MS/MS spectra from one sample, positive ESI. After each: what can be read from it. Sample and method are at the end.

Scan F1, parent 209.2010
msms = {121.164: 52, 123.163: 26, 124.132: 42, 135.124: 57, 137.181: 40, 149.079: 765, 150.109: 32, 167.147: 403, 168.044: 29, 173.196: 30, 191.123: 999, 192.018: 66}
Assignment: Best ion formula, uncertain: C13H25N2+. This scan alone may not settle the call. Some main peaks are unassigned, so the spectrum may be mixed. RT 5400 s.

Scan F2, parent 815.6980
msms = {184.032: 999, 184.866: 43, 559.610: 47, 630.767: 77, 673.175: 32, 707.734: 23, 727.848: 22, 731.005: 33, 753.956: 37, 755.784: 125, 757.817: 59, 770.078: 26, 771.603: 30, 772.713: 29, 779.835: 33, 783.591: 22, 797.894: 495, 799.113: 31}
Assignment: A weak lead: SM 42:1;O2, C47H95N2O6P, [M+H]+. (p = 0.58). RT 5403 s.

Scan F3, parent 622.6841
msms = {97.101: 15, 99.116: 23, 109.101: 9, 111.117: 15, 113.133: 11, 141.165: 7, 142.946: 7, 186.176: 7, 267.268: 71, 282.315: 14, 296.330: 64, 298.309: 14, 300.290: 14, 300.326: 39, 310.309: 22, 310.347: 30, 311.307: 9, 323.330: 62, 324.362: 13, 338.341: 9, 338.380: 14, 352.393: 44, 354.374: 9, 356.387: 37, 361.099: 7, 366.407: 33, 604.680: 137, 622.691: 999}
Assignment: Small ions: 113.133 C8H17+, 111.117 C8H15+, 109.101 C8H13+, 99.116 C7H15+, 97.101 C7H13+. RT 4636 s.

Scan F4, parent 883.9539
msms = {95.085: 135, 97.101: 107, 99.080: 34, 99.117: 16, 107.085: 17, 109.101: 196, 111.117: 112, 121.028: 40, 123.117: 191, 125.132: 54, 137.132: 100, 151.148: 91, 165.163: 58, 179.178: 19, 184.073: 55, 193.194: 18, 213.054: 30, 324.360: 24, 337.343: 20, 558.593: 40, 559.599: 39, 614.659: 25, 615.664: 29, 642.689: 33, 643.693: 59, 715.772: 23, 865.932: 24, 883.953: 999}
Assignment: Small ions: 165.163 C12H21+, 151.148 C11H19+, 137.132 C10H17+, 125.132 C9H17+, 123.117 C9H15+, 111.117 C8H15+, 109.101 C8H13+, 107.085 C8H11+, 99.117 C7H15+, 97.101 C7H13+, 95.085 C7H11+. RT 4476 s.

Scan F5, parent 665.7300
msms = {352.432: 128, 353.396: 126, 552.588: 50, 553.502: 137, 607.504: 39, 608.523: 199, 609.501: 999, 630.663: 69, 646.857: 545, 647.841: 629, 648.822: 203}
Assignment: Likely inorganic or metal-containing ion. This scan alone may not settle the call. (p = 0.71). RT 4861 s.

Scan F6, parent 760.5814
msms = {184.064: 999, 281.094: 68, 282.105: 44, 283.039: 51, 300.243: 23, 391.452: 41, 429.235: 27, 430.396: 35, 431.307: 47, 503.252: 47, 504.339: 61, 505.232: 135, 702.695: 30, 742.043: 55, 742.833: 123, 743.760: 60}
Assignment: Best ion formula, uncertain: C42H83NO8P+. Class: Glycerophospholipids. (p = 0.67). RT 4577 s.

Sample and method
Sample origin: Homo sapiens
Mass spectrometer: LTQ Orbitrap Velos
Method: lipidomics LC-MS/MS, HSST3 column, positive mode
Time: 48 h
Material: primary lung fibroblasts
Treatment: mock infection (control)
Data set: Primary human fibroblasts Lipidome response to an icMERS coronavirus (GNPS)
